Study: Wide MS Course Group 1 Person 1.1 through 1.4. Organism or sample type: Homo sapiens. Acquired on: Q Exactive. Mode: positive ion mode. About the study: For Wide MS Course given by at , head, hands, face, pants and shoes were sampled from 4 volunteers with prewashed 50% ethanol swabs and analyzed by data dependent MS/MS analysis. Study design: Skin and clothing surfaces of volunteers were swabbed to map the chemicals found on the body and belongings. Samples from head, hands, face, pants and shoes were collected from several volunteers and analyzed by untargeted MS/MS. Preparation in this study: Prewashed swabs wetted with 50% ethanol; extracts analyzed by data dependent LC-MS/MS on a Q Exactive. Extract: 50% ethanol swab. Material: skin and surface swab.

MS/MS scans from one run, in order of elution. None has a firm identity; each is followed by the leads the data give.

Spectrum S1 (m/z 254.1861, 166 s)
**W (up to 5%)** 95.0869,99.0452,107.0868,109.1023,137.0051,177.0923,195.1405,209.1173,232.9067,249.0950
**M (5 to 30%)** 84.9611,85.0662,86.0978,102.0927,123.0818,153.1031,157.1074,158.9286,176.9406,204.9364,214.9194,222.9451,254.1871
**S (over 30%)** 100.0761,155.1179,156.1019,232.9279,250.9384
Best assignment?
Fragments with one fitting formula: 153.1031 C8H13N2O+, 100.0761 C5H10NO+. No formula scored well. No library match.

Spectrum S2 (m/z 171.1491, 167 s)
**W (up to 5%)** 95.0868 [C7H11+],130.0626
**M (5 to 30%)** 79.0548 [C6H7+],81.0704 [C6H9+],83.0497 [C5H7O+],88.9531,89.9407,93.0713,98.1060,107.0858 [C8H11+],107.9519,109.1026,111.0458,111.0821,122.0209,125.9627,126.1012,127.0408,130.9665,149.9426,153.0931
**S (over 30%)** 83.0861 [C6H11+],89.0714 [C3H9N2O+],97.1016 [C7H13+],125.0962 [C8H13O+],148.9770,150.0161,171.1491 [C9H19N2O+ precursor]
Which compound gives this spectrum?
Likely formula C9H18N2O ([M+H]+, ion C9H19N2O+).
Structure candidates for C9H18N2O [M+H]+, most likely first: 0.12 1-Cyclohexyl-3-ethylurea, CCNC(=O)NC1CCCCC1 | 0.88 something else

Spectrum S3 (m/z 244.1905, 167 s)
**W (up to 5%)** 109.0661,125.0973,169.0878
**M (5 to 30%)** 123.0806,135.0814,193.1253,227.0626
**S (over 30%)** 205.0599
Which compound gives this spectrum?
Best ion formula, uncertain: C13H26NO3+. Some main peaks are unassigned, so the spectrum may be mixed.

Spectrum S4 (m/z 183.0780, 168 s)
**M (5 to 30%)** 155.0466 [C4H12O4P+]
**S (over 30%)** 98.9845 [H4O4P+],127.0155 [C2H8O4P+]
What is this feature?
Likely Triethyl phosphate, CCOP(=O)(OCC)OCC or a close isomer (C6H15O4P, [M+H]+).
Structure candidates for C6H15O4P [M+H]+, most likely first: 0.49 Triethyl phosphate, CCOP(=O)(OCC)OCC | 0.51 something else

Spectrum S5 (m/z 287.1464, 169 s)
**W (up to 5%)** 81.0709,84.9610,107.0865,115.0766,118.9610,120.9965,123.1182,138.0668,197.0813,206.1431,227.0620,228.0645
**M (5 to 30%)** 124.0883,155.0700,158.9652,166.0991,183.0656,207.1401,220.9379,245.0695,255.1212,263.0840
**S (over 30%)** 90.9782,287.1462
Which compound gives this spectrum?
Neutral losses: CH4O to 255.1212. Fragments with one fitting formula: 138.0668 C6H8N3O+. No formula scored well. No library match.

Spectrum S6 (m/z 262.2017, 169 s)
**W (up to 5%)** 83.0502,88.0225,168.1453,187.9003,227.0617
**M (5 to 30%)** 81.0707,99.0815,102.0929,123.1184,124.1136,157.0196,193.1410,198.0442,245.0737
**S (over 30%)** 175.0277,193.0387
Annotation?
Best ion formula, uncertain: C13H28NO4+. A better scan would help confirm this. Some main peaks are unassigned, so the spectrum may be mixed.

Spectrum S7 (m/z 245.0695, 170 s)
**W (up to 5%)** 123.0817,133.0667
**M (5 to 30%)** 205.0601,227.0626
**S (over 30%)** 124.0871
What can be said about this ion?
Fragments with one fitting formula: 124.0871 C6H10N3+. Tentative formulas, best first: C8H13N4O3S+ (score 0.22, explains 45%). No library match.

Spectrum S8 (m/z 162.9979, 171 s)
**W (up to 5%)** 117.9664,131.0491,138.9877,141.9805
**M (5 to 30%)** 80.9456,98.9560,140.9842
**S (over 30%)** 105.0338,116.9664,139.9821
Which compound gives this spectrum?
Reads as inorganic or metal-containing ion.

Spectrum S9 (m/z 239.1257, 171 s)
**W (up to 5%)** 81.0715,95.0869,99.0452 [C5H7O2+],109.1027,121.1022,123.1181,149.0973,200.0699,221.1207
**M (5 to 30%)** 84.9611,89.0603 [C4H9O2+],95.0504 [C6H7O+],105.0350,113.0611,123.0425 [C5H8NaO2+],123.0804 [C8H11O+],125.0229,133.0865 [C6H13O3+],135.0814 [C9H11O+],163.0776,166.0943,175.0301,181.0870,194.9454,195.1223,217.9619
**S (over 30%)** 165.0909 [C10H13O2+],239.1252 [C11H20NaO4+ precursor]
Identity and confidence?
Best ion formula, uncertain: C11H20NaO4+.

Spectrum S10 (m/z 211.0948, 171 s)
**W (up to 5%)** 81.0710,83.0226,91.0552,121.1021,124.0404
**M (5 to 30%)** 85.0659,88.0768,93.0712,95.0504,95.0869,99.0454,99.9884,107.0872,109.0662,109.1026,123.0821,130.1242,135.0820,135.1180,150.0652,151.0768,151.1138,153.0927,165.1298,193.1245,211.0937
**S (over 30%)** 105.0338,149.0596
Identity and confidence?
Best ion formula, uncertain: C9H16NaO4+. The call may need more than this one scan.

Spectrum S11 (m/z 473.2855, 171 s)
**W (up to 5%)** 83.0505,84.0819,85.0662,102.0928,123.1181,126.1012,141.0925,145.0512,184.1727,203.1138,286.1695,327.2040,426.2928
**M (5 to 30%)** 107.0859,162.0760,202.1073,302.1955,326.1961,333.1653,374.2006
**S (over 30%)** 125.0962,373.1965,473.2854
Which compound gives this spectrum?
Fragments with one fitting formula: 145.0512 C7H5N4+, 125.0962 C8H13O+, 107.0859 C8H11+. No formula scored well. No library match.

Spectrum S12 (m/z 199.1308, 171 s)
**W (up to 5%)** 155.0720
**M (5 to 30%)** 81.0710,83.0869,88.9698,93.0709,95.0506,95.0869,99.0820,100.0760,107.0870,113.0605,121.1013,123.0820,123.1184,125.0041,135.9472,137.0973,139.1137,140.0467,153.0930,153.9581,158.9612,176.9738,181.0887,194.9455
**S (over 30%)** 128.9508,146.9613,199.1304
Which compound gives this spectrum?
No formula scored well. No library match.

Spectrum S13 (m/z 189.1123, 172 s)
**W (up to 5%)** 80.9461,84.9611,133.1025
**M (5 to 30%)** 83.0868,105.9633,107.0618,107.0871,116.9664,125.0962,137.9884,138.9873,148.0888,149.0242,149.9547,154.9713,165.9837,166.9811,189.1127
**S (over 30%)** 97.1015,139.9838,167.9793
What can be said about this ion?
Best ion formula, uncertain: C9H17O4+. Some main peaks are unassigned, so the spectrum may be mixed.

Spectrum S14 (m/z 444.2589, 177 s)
**M (5 to 30%)** 81.0712,84.0813 [C5H10N+],99.0444 [C5H7O2+],101.0248,102.0918 [C5H12NO+],115.0406,129.0562,159.0652 [C7H11O4+],173.0808 [C8H13O4+],217.1265,230.1178 [C14H16NO2+],231.1418,383.2057
**S (over 30%)** 123.1170 [C9H15+],216.1228 [C10H18NO4+],230.1385 [C11H20NO4+],444.2592 [C22H38NO8+ precursor]
Best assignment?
Best ion formula, uncertain: C22H38NO8+.
Structure candidates for C22H37NO8 [M+H]+, most likely first: 0.12 CCOC(=O)CCC(=O)OCCN1C(C)(C)CC(OC(=O)CCC(=O)OC)CC1(C)C (in silico) | 0.88 something else

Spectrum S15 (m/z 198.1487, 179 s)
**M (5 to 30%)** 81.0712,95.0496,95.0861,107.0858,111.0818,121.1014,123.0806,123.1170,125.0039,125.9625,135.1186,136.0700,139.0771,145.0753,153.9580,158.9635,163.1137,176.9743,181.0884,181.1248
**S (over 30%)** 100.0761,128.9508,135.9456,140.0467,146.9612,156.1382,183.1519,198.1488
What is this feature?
Likely formula C11H19NO2 ([M+H]+, ion C11H20NO2+).
